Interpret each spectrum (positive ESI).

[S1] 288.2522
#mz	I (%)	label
70.0646	4	C4H8N+
88.0750	100	C4H10NO+
106.0855	25	C4H12NO2+ loss of C12H22O
227.1995	68	C14H27O2+ loss of C2H7NO
228.2028	8
288.2521	34	C16H34NO3+ (precursor)
Call: Tentatively Lauryl diethanolamide, CCCCCCCCCCCC(=O)N(CCO)CCO or a related isomer (C16H33NO3, [M+H]+). Likely class: Fatty Acyls. Retention time: 8.0 min.
Candidates for C16H33NO3 [M+H]+, with the chance of each: Lauryl diethanolamide, CCCCCCCCCCCC(=O)N(CCO)CCO: 61% | 2-(2-hydroxyethylamino)ethyl dodecanoate, CCCCCCCCCCCC(=O)OCCNCCO: 6% | not listed: 33%

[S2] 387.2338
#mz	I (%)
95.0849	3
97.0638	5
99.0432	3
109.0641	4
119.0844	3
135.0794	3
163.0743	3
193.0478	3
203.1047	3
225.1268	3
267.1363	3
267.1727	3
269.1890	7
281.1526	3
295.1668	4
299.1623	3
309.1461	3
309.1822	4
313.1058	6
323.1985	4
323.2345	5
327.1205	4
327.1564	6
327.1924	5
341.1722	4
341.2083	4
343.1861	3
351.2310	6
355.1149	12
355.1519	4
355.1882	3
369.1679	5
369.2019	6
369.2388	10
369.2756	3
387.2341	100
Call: Composition C18H36NaO7+; not identified further. Another ion of the same compound would help confirm this. Retention time: 8.0 min.

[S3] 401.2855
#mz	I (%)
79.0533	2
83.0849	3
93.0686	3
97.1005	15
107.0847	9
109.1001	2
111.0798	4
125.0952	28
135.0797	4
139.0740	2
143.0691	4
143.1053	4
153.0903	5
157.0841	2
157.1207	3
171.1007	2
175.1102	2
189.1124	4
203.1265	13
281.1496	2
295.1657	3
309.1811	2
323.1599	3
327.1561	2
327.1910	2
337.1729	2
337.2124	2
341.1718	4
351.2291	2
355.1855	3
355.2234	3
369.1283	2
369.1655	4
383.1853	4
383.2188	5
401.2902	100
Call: By mass alone: 171.1007 C9H15O3+, 153.0903 C9H13O2+, 143.1053 C8H15O2+, 143.0691 C7H11O3+, 135.0797 C9H11O+, 125.0952 C8H13O+, 111.0798 C7H11O+, 109.1001 C8H13+, 107.0847 C8H11+, 97.1005 C7H13+, 83.0849 C6H11+, 79.0533 C6H7+. Formula: undetermined. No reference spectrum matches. Retention time: 7.9 min.

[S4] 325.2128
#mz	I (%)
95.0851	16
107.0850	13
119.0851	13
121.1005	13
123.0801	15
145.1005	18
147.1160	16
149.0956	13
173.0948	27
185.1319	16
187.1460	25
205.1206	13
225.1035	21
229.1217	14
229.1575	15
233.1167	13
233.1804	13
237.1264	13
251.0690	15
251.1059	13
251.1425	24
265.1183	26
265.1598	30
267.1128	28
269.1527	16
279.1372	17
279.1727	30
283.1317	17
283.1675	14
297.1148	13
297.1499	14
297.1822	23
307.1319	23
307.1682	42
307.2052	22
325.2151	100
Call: Best ion formula, uncertain: C20H30NaO2+. Possibly formed in the source. Retention time: 8.2 min.

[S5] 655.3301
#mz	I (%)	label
61.0284	26	C2H5O2+
67.0535	23	C5H7+
69.0333	16	C4H5O+
73.0277	26	C3H5O2+
79.0533	22	C6H7+
81.0329	19	C5H5O+
81.0693	28	C6H9+
85.0276	100	C4H5O2+
91.0382	89	C3H7O3+
91.0534	37	C7H7+
93.0690	31	C7H9+
95.0846	33	C7H11+
97.0276	89	C5H5O2+
103.0383	21	C4H7O3+
105.0691	32	C8H9+
107.0847	28	C8H11+
109.1006	20	C8H13+
119.0847	33	C9H11+
121.1000	28	C9H13+
127.0381	76	C6H7O3+
131.0844	40	C10H11+
133.1001	50	C10H13+
135.1163	18	C10H15+
145.0482	39	C6H9O4+
145.1000	35	C11H13+
147.1157	32	C11H15+
159.1155	32	C12H15+
161.1309	28	C12H17+
171.1157	18	C13H15+
173.1317	21	C13H17+
183.0626	23
194.1165	20
291.1682	42
331.2240	96	C21H31O3+
405.2027	26
527.2776	42
Call: Best ion formula, uncertain: C33H51O13+. Retention time: 8.0 min.

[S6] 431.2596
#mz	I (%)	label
109.0645	2	C7H9O+
109.1005	1	C8H13+
119.0851	2	C9H11+
121.1007	2	C9H13+
125.0959	1	C8H13O+
133.1006	1	C10H13+
145.1010	1	C11H13+
149.0957	2	C10H13O+
151.0749	2	C9H11O2+
159.0799	1	C11H11O+
161.0958	2	C11H13O+
163.1116	1	C11H15O+
165.0902	2	C10H13O2+
171.1166	1	C13H15+
177.0909	1
179.1064	2	C11H15O2+
183.1152	1	C14H15+
197.1320	1	C15H17+
203.1052	1	C13H15O2+
227.1062	2
229.1204	1	C15H17O2+
255.1376	2
287.1447	1	C12H24NaO6+ loss of C8H16O2
289.2141	1	C19H29O2+ loss of CH11NaO6
298.2737	1
325.1783	1
339.1583	2
353.1734	2
353.2100	2
371.1824	2
381.2029	1
387.2120	2
399.1778	2
413.1897	2
413.2339	2
431.2564	100	C20H40NaO8+ (precursor)
Call: Best ion formula, uncertain: C20H40NaO8+. Another ion of the same compound would help confirm this. Retention time: 8.1 min.

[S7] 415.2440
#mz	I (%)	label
55.0537	7	C4H7+
57.0694	9	C4H9+
71.0485	7	C4H7O+
73.0642	5	C4H9O+
81.0692	7	C6H9+
83.0848	17	C6H11+
89.0590	8	C4H9O2+
98.9834	17	H4O4P+
101.0953	30	C6H13O+
117.0905	6	C6H13O2+
124.9990	18	C2H6O4P+
133.0848	4	C6H13O3+
143.0095	91	C2H8O5P+
155.0094	7	C3H8O5P+
169.0249	5	C4H10O5P+
187.0354	5	C4H12O6P+
197.0563	22	C6H14O5P+
199.0718	100	C6H16O5P+
200.0755	5
215.0661	4	C6H16O6P+
225.0872	5	C8H18O5P+ loss of C10H22O3
243.0978	95	C8H20O6P+ loss of C10H20O2
244.1013	7
297.1444	29	C12H26O6P+ loss of C6H14O2
299.1604	14	C12H28O6P+ loss of C6H12O2
315.1562	5
343.1850	7	C14H32O7P+ loss of C4H8O
Call: Ion C18H40O8P+, likely [M+H]+ of C18H39O8P; structure open. Likely class: Organic phosphoric acids and derivatives. Retention time: 8.0 min.
Candidates for C18H39O8P [M+H]+, with the chance of each: bis(2-butoxyethyl) 2-(3-hydroxybutoxy)ethyl phosphate, CCCCOCCOP(=O)(OCCOCCCC)OCCOCCC(C)O: 30% | bis(2-butoxyethyl) 2-(2-hydroxybutoxy)ethyl phosphate, CCCCOCCOP(=O)(OCCOCCCC)OCCOCC(O)CC (in silico): 6% | bis(2-butoxyethyl) 2-(4-hydroxybutoxy)ethyl phosphate, CCCCOCCOP(=O)(OCCOCCCC)OCCOCCCCO: 5% | bis(2-butoxyethyl) 2-(1-hydroxybutoxy)ethyl phosphate, CCCCOCCOP(=O)(OCCOCCCC)OCCOC(O)CCC: 5% | not listed: 54%

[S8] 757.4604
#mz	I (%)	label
81.0690	3	C6H9+
96.9399	3
105.8892	3
109.0998	3	C8H13+
112.1110	4	C7H14N+
120.9260	3
132.0044	3
133.0850	6
149.0950	7	C10H13O+
150.1275	3	C10H16N+
157.9176	3
184.0713	8	C9H12O4+•
193.8273	3
201.1241	3
227.1014	3	C10H15N2O4+
339.4109	3
388.2484	3
537.9505	4
562.3054	4
661.4064	5	C41H57O7+ loss of CH8N2O3
679.4241	25	C37H61NO10+•
697.4373	71	C40H61N2O8+ loss of C2H4O2
719.3900	3
739.4455	21
750.0214	3
757.4618	100	C42H65N2O10+ (precursor)
Call: Best ion formula, uncertain: C42H65N2O10+. Retention time: 8.2 min.
Candidates for C42H64N2O10 [M+H]+, with the chance of each: CNCCNCC1(O)C2OC(=O)C=C2C2C(CC3(O)C2(C)CCC2C3(O)CC3CC(C(C)C4CCCC4)CCC4C(O)CCC2(C=O)C34OC(C)=O)C1O (in silico): 5% | CNCCNCC1(O)C2OC(=O)C=C2C2C(CC3(OC(C)=O)C2(C)CCC2C3(O)CC3CC(C(C)C4CCCC4)CCC4C(O)CCC2(C=O)C34O)C1O (in silico): 3% | CNCCNCC1(O)C2OC(=O)C=C2C2C(CC3(O)C2(C)CCC2C3(O)CC3CC(C(C)C4CCCC4)CCC4C(OC(C)=O)CCC2(C=O)C34O)C1O (in silico): 3% | not listed: 89%

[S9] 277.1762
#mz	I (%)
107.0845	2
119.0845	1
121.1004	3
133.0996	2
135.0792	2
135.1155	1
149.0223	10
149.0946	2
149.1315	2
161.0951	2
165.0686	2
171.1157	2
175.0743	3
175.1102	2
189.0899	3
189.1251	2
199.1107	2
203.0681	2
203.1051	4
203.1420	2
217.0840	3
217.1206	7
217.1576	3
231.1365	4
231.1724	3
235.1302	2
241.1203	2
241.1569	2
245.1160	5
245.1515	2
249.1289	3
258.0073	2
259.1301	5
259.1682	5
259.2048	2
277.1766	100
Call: Composition C15H26NaO3+; not identified further. Another ion of the same compound would help confirm this. Retention time: 8.1 min.

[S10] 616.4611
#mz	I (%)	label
57.0334	5	C3H5O+
59.0486	77	C3H7O+
73.0648	5	C4H9O+
99.0799	7	C6H11O+
101.0962	5	C6H13O+
115.0748	11	C6H11O2+
117.0537	16	C5H9O3+
117.0901	100	C6H13O2+
131.0695	5	C6H11O3+
157.1214	4	C9H17O2+
175.1319	29	C9H19O3+
233.1738	10	C12H25O4+
236.1471	11	C10H22NO5+
470.3435	17
488.3542	54
Call: [M+NH4]+ of C30H62O11, probably PPG (10), CC(O)COC(C)COC(C)COC(C)COC(C)COC(C)COC(C)COC(C)COC(C)COC(C)CO. Likely class: Organooxygen compounds. Retention time: 8.3 min.
Candidates for C30H62O11 [M+NH4]+, with the chance of each: PPG (10), CC(O)COC(C)COC(C)COC(C)COC(C)COC(C)COC(C)COC(C)COC(C)COC(C)CO: 87% | CC(O)COC(C)COC(C)COC(C)COC(C)COCC(C)OCC(C)OCC(C)OCC(C)OCC(C)O: 4% | not listed: 9%

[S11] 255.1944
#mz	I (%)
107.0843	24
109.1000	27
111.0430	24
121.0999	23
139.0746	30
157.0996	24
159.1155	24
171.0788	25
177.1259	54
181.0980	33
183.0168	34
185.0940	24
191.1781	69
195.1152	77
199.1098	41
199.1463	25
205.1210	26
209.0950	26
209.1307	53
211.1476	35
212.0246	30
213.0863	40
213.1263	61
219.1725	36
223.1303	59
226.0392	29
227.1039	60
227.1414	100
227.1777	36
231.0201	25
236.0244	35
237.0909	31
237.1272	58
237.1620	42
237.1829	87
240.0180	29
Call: Composition C15H27O3+; not identified further. Retention time: 8.1 min.

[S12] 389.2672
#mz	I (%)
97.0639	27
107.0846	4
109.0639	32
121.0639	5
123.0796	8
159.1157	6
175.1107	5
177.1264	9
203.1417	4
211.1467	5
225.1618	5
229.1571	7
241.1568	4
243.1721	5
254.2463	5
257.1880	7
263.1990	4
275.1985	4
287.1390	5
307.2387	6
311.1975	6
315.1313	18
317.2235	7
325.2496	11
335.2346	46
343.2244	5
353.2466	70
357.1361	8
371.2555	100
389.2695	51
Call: Losses from the precursor: H2O to 371.2555, 3 H2O to 335.2346, CH2O2 + H2O to 325.2496. By mass alone: 159.1157 C12H15+, 123.0796 C8H11O+, 121.0639 C8H9O+, 109.0639 C7H9O+, 97.0639 C6H9O+. Formula: undetermined. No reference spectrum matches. Retention time: 8.2 min.

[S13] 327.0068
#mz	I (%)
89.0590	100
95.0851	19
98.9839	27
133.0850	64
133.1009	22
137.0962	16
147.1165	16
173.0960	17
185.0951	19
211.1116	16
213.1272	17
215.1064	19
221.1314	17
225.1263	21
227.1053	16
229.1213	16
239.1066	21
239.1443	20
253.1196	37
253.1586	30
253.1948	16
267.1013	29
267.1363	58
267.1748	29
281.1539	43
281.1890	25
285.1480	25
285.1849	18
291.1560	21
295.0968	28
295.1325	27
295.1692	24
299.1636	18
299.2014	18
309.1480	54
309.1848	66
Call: Best ion formula, uncertain: C9H19Cl3O4P+. This scan alone may not settle the call. Retention time: 8.2 min.

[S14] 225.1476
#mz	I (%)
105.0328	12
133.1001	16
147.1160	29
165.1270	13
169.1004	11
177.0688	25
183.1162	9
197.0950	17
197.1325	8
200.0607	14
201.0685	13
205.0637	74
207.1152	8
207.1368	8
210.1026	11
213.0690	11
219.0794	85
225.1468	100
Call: Ion C13H21O3+, likely [M+H]+ of C13H20O3; structure open. Retention time: 7.9 min.

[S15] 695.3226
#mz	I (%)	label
156.1010	6
184.0717	3
207.0755	3
225.0864	2	C13H14NaO2+
265.1547	2	C17H22NaO+
323.1588	4	C19H24NaO3+
347.0926	5	C12H20NaO10+
365.1039	6	C12H22NaO11+
421.1270	4
533.2681	38	C27H42NaO9+ loss of C6H10O5
534.2717	9
695.3185	100	C33H52NaO14+ (precursor)
Call: Best ion formula, uncertain: C33H52NaO14+. Retention time: 8.0 min.

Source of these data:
Source given for the study: environmental samples
MS platform: LTQ Orbitrap Elite
Material: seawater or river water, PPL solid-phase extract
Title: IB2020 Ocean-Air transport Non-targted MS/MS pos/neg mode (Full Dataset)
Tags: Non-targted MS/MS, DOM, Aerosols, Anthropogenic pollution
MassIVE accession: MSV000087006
